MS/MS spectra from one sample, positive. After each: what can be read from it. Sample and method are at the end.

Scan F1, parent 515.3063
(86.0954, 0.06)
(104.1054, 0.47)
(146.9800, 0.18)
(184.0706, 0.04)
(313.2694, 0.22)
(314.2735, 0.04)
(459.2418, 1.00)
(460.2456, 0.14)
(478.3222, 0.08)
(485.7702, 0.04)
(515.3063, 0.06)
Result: Ion formula probably C22H48N2O9P+. This ion alone may not settle the call. Observed at 6.6 min.
Peak assignments: 515.3063: precursor | 459.2418: C18H40N2O9P+ | 313.2694: C19H37O3+ | 184.0706: C5H15NO4P+ | 104.1054: C5H14NO+ | 86.0954: C5H12N+

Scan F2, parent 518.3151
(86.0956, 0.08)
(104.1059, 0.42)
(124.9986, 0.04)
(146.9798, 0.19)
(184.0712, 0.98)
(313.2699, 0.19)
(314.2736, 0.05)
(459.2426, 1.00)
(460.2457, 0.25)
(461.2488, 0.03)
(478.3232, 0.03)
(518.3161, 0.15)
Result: Ion formula probably C24H50NNaO7P+. A better scan would help confirm this. Observed at 6.6 min.
Peak assignments: 518.3161: precursor | 459.2426: C21H41NaO7P+ | 313.2699: C19H37O3+ | 104.1059: C5H14NO+ | 86.0956: C5H12N+

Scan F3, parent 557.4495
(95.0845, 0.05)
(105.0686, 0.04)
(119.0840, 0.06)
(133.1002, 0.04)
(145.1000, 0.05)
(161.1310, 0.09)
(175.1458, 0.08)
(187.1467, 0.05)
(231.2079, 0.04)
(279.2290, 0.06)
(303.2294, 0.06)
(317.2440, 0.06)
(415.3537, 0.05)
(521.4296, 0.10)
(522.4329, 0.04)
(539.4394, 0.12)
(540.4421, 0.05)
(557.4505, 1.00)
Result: Ion formula probably C36H61O4+. A better scan would help confirm this. Observed at 6.7 min.
Peak assignments: 557.4505: precursor | 539.4394: C36H59O3+ | 521.4296: C36H57O2+ | 415.3537: C28H47O2+ | 317.2440: C21H33O2+ | 303.2294: C20H31O2+ | 279.2290: C18H31O2+ | 231.2079: C17H27+ | 187.1467: C14H19+ | 175.1458: C13H19+ | 161.1310: C12H17+ | 145.1000: C11H13+ | 133.1002: C10H13+ | 119.0840: C9H11+ | 105.0686: C8H9+ | 95.0845: C7H11+

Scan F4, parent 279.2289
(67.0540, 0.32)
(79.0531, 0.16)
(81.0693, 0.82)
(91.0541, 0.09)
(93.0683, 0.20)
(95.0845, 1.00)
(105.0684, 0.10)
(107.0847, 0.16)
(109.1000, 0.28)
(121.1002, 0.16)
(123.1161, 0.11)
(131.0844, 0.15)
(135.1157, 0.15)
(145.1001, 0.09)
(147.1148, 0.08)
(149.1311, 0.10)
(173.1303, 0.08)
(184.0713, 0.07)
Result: Ion formula probably C18H31O2+. A better scan would help confirm this. Observed at 6.7 min.
Peak assignments: 149.1311: C11H17+ | 147.1148: C11H15+ | 145.1001: C11H13+ | 135.1157: C10H15+ | 131.0844: C10H11+ | 123.1161: C9H15+ | 121.1002: C9H13+ | 109.1000: C8H13+ | 107.0847: C8H11+ | 105.0684: C8H9+ | 95.0845: C7H11+ | 93.0683: C7H9+ | 91.0541: C7H7+ | 81.0693: C6H9+ | 79.0531: C6H7+ | 67.0540: C5H7+

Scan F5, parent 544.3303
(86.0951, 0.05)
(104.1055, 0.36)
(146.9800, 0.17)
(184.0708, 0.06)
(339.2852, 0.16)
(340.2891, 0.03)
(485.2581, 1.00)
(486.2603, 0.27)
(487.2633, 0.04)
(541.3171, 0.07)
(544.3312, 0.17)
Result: Ion C26H52NNaO7P+, likely [M+Na]+ of C26H52NO7P; structure open. A better scan would help confirm this. Observed at 6.8 min.
Peak assignments: 544.3312: precursor | 485.2581: C23H43NaO7P+ | 146.9800: C2H5NaO4P+ | 104.1055: C5H14NO+ | 86.0951: C5H12N+

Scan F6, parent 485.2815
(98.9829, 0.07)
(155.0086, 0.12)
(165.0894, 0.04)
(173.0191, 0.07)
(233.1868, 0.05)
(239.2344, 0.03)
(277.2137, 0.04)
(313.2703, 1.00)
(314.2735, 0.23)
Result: Probably LPG 16:0, C22H45O9P, as [M+H]+. Observed at 6.8 min.
Peak assignments: 313.2703: C19H37O3+ | 233.1868: C16H25O+ | 173.0191: C3H10O6P+ | 155.0086: C3H8O5P+ | 98.9829: H4O4P+

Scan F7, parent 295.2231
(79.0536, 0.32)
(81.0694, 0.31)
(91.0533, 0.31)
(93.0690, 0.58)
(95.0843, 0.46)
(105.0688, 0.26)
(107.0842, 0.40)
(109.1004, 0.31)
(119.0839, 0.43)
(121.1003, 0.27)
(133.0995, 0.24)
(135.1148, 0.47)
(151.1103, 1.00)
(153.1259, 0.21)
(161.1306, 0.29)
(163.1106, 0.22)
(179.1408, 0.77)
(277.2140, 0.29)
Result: Ion C18H31O3+, likely [M+H]+ of C18H30O3; structure open. Observed at 6.8 min.
Peak assignments: 277.2140: C18H29O2+ | 179.1408: C12H19O+ | 163.1106: C11H15O+ | 161.1306: C12H17+ | 153.1259: C10H17O+ | 151.1103: C10H15O+ | 135.1148: C10H15+ | 133.0995: C10H13+ | 121.1003: C9H13+ | 119.0839: C9H11+ | 109.1004: C8H13+ | 107.0842: C8H11+ | 105.0688: C8H9+ | 95.0843: C7H11+ | 93.0690: C7H9+ | 91.0533: C7H7+ | 81.0694: C6H9+ | 79.0536: C6H7+

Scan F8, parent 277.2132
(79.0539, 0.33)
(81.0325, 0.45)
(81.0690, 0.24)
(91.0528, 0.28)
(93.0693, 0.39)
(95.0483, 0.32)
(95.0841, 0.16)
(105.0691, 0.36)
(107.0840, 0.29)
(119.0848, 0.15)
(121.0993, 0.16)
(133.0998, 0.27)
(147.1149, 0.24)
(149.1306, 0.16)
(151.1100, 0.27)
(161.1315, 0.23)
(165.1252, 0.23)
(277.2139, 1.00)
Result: Ion formula probably C18H29O2+. A better scan would help confirm this. Observed at 7.0 min.
Peak assignments: 277.2139: precursor | 165.1252: C11H17O+ | 161.1315: C12H17+ | 151.1100: C10H15O+ | 149.1306: C11H17+ | 147.1149: C11H15+ | 133.0998: C10H13+ | 121.0993: C9H13+ | 119.0848: C9H11+ | 107.0840: C8H11+ | 105.0691: C8H9+ | 95.0841: C7H11+ | 95.0483: C6H7O+ | 93.0693: C7H9+ | 91.0528: C7H7+ | 81.0690: C6H9+ | 81.0325: C5H5O+ | 79.0539: C6H7+

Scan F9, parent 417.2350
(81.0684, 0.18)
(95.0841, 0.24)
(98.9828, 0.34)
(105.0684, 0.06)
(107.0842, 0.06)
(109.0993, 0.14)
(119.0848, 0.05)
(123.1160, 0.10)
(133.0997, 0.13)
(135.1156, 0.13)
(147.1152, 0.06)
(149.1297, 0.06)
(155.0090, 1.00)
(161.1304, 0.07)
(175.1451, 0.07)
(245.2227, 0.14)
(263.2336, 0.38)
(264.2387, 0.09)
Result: Ion formula probably C21H38O6P+. Observed at 7.2 min.
Structure candidates for C21H37O6P [M+H]+, most likely first: CPA(18:2(9Z,12Z)/0:0), CCCCCC=CCC=CCCCCCCCC(=O)OCC1COP(=O)(O)O1: 0.43 | other: 0.57
Peak assignments: 263.2336: C18H31O+ | 245.2227: C18H29+ | 161.1304: C12H17+ | 155.0090: C3H8O5P+ | 147.1152: C11H15+ | 135.1156: C10H15+ | 133.0997: C10H13+ | 123.1160: C9H15+ | 119.0848: C9H11+ | 109.0993: C8H13+ | 107.0842: C8H11+ | 105.0684: C8H9+ | 98.9828: H4O4P+ | 95.0841: C7H11+ | 81.0684: C6H9+

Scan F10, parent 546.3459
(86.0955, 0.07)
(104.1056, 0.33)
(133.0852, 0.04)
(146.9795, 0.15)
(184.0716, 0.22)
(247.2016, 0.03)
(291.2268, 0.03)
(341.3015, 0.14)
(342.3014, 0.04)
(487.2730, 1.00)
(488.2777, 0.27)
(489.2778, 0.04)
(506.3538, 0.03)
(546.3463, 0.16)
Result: Tentatively the lipid LPC 18:0 (C26H54NO7P, [M+Na]+). A better scan would help confirm this. Observed at 7.2 min.
Peak assignments: 487.2730: C23H45NaO7P+ | 341.3015: C21H41O3+ | 104.1056: C5H14NO+ | 86.0955: C5H12N+

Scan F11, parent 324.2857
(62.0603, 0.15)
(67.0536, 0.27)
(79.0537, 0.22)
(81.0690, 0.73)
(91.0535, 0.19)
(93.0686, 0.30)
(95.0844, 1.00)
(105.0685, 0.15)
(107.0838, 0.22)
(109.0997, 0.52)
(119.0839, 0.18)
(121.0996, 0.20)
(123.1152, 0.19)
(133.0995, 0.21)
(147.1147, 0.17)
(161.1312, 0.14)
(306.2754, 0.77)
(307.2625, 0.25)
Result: Ion C20H38NO2+, likely [M+H]+ of C20H37NO2; structure open. Observed at 7.3 min.
Peak assignments: 307.2625: C20H35O2+ | 306.2754: C20H36NO+ | 161.1312: C12H17+ | 147.1147: C11H15+ | 133.0995: C10H13+ | 123.1152: C9H15+ | 121.0996: C9H13+ | 119.0839: C9H11+ | 109.0997: C8H13+ | 107.0838: C8H11+ | 105.0685: C8H9+ | 95.0844: C7H11+ | 93.0686: C7H9+ | 91.0535: C7H7+ | 81.0690: C6H9+ | 79.0537: C6H7+ | 67.0536: C5H7+ | 62.0603: C2H8NO+

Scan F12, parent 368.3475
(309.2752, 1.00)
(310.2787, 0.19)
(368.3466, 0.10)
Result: Tentatively the lipid FA 18:1 ester of choline (C23H46NO2, [M]+). Observed at 7.4 min.
Peak assignments: 309.2752: C20H37O2+

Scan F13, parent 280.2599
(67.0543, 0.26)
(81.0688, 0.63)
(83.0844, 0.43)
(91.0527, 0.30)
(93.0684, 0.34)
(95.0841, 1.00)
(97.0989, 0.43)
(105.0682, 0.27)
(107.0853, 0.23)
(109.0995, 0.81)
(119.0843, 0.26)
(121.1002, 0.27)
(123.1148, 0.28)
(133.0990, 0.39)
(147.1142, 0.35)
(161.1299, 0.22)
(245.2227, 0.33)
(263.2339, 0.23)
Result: Tentatively the lipid FA 18:2 amide (C18H33NO, [M+H]+). Observed at 7.6 min.
Peak assignments: 263.2339: C18H31O+ | 245.2227: C18H29+ | 133.0990: C10H13+ | 123.1148: C9H15+ | 121.1002: C9H13+ | 119.0843: C9H11+ | 109.0995: C8H13+ | 107.0853: C8H11+ | 105.0682: C8H9+ | 95.0841: C7H11+ | 93.0684: C7H9+ | 91.0527: C7H7+ | 83.0844: C6H11+ | 81.0688: C6H9+ | 67.0543: C5H7+

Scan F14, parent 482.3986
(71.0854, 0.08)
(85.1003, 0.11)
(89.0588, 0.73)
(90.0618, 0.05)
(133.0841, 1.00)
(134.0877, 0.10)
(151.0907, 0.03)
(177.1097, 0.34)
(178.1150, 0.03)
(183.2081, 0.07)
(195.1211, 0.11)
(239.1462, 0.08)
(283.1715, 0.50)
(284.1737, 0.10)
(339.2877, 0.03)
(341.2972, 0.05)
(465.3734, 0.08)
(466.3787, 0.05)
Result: Ion C25H56NO7+, likely [M+NH4]+ of C25H52O7; structure open. Observed at 7.7 min.
Structure candidates for C25H52O7 [M+NH4]+, most likely first: CCCCCCCCCCCCCOCCOCCOCCOCCOCCOCCO: 0.13 | CCCCCCCCCCCC(C)OCCOCCOCCOCCOCCOCCO (in silico): 0.07 | other: 0.80
Peak assignments: 465.3734: C25H53O7+ | 283.1715: C12H27O7+ | 239.1462: C10H23O6+ | 195.1211: C8H19O5+ | 183.2081: C13H27+ | 85.1003: C6H13+ | 71.0854: C5H11+

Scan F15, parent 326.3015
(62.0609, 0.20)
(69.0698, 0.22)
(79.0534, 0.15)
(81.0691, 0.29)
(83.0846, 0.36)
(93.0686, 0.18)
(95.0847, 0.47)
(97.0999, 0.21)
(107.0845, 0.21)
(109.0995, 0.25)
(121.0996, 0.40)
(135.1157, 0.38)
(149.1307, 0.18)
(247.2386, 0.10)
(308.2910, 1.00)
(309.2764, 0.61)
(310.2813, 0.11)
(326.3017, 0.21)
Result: Tentatively the lipid NAE 18:1 (C20H39NO2, [M+H]+). Observed at 7.8 min.
Peak assignments: 326.3017: precursor | 309.2764: C20H37O2+ | 308.2910: C20H38NO+ | 247.2386: C18H31+ | 149.1307: C11H17+ | 135.1157: C10H15+ | 121.0996: C9H13+ | 109.0995: C8H13+ | 107.0845: C8H11+ | 97.0999: C7H13+ | 95.0847: C7H11+ | 93.0686: C7H9+ | 83.0846: C6H11+ | 81.0691: C6H9+ | 79.0534: C6H7+ | 69.0698: C5H9+ | 62.0609: C2H8NO+

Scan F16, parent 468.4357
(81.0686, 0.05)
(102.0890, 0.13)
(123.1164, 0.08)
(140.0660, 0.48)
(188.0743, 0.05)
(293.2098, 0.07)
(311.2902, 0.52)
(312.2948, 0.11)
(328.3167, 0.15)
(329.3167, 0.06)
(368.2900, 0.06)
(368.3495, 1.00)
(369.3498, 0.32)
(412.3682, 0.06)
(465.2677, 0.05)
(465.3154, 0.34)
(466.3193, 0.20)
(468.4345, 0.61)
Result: Ion formula probably C29H58NO3+. A better scan would help confirm this. Observed at 8.0 min.
Structure candidates for C29H57NO3 [M+H]+, most likely first: CCCCCCCCCCCCCCCCCC(=O)OCCN1C(C)(C)CC(O)CC1(C)C: 0.38 | other: 0.62
Peak assignments: 468.4345: precursor | 369.3498: C27H45+ | 368.3495: C23H46NO2+ | 328.3167: C20H42NO2+ | 311.2902: C20H39O2+ | 123.1164: C9H15+ | 81.0686: C6H9+

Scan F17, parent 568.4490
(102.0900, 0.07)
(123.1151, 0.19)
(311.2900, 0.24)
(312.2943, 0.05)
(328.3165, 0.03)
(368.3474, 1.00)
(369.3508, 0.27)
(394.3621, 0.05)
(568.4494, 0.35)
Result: Ion C33H62NO6+, likely [M+H]+ of C33H61NO6; structure open. A better scan would help confirm this. Observed at 8.1 min.
Structure candidates for C33H61NO6 [M+H]+, most likely first: CCCCCCCCCCCCCCCCCC(=O)OCCN1C(C)(C)CC(OC(=O)CCC(=O)O)CC1(C)C (in silico): 0.15 | other: 0.85
Peak assignments: 568.4494: precursor | 394.3621: C25H48NO2+ | 368.3474: C23H46NO2+ | 311.2900: C20H39O2+ | 123.1151: C9H15+ | 102.0900: C5H12NO+

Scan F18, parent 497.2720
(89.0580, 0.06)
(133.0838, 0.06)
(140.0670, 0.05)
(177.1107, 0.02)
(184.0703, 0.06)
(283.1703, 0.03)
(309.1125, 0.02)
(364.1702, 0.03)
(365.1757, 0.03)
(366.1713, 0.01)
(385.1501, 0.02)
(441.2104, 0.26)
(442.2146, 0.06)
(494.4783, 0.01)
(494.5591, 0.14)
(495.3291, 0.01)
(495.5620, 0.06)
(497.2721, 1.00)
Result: The ion is C28H43NaO4P+. This ion alone may not settle the call. Observed at 8.1 min.

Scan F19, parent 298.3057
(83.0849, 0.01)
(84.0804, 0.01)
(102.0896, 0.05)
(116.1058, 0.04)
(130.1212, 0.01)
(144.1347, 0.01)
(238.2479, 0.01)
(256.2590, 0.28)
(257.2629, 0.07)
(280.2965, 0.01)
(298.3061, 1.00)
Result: Ion C19H40NO+, likely [M+H]+ of C19H39NO; structure open. Observed at 8.8 min.

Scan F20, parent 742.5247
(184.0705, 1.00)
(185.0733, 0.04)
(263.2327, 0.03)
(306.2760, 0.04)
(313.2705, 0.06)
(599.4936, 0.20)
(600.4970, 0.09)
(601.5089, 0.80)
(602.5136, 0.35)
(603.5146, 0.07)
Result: Ion formula probably C41H75NO8P+. What was isolated is the M+2 isotope of that ion. Observed at 8.9 min.

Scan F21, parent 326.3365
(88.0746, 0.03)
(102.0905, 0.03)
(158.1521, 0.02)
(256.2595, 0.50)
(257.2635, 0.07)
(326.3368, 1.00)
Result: Ion formula probably C21H44NO+. Observed at 9.1 min.

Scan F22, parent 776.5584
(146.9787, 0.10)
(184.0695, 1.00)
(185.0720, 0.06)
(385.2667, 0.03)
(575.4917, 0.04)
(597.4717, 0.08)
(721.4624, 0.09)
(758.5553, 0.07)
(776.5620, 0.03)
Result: Ion formula probably C45H79NO7P+. Observed at 9.6 min.

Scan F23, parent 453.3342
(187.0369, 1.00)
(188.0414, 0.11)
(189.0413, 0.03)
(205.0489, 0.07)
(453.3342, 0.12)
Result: Ion formula probably C28H46NaO3+. Observed at 10.3 min.
Structure candidates for C28H46O3 [M+Na]+, most likely first: Cc1c(O)cc2c(c1C=O)OC(C)(CCCC(C)CCCC(C)CCCC(C)C)CC2: 0.11 | Cc1cc(O)c(C=O)c2c1OC(C)(CCCC(C)CCCC(C)CCCC(C)C)CC2: 0.10 | CC(=O)c1c(O)ccc2c1OC(C)(CCCC(C)CCCC(C)CCCC(C)C)CC2: 0.06 | CC(=O)c1cc2c(cc1O)OC(C)(CCCC(C)CCCC(C)CCCC(C)C)CC2: 0.04 | other: 0.69

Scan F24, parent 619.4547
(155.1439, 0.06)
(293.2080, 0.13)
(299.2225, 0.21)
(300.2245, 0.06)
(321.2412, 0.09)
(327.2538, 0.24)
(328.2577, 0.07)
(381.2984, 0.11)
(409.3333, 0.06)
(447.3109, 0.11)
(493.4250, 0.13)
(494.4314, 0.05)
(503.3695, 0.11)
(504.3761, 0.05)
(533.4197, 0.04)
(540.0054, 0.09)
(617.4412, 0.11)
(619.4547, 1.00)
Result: Ion C35H64NaO7+, likely [M+Na]+ of C35H64O7; structure open. Observed at 10.3 min.
Peak assignments: 619.4547: precursor | 503.3695: C29H52NaO5+ | 447.3109: C25H44NaO5+ | 409.3333: C25H45O4+ | 327.2538: C19H35O4+ | 299.2225: C17H31O4+ | 155.1439: C10H19O+

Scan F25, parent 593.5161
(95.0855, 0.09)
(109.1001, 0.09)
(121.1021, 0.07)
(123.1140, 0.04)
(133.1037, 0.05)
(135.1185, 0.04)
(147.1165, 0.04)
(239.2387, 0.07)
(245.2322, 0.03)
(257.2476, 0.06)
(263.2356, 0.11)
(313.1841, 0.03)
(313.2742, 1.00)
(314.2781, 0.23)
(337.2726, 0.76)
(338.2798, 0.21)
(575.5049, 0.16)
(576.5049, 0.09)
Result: Ion formula probably C37H69O5+. Observed at 10.3 min.
Peak assignments: 575.5049: C37H67O4+ | 337.2726: C21H37O3+ | 313.2742: C19H37O3+ | 263.2356: C18H31O+ | 257.2476: C16H33O2+ | 239.2387: C16H31O+ | 121.1021: C9H13+ | 109.1001: C8H13+ | 95.0855: C7H11+

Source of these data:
Source given for the study: food metagenome
MS platform: maXis
Study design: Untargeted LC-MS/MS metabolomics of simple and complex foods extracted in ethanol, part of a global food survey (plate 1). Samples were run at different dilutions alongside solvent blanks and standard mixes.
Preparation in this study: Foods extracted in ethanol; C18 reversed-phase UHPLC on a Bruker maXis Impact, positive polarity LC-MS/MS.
This injection: method: C18 RP-UHPLC, positive mode, maXis Impact; dose: 1x dilution; material: food; extract: ethanol
Data set: FOOD Project - Plate 1
Tags: Global FoodOmics, plate_1, simple and complex
